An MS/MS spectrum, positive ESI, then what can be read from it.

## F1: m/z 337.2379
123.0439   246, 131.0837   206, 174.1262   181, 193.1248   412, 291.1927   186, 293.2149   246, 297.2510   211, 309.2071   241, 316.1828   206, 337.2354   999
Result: Ion formula probably C20H33O4+. RT = 8.2 min

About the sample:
Species: Mus musculus
Mass spectrometer: maXis
Preparation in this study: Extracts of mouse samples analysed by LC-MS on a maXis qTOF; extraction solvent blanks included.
Sample: model: MUP-uPA; genotype: Cd8a knockout
Project: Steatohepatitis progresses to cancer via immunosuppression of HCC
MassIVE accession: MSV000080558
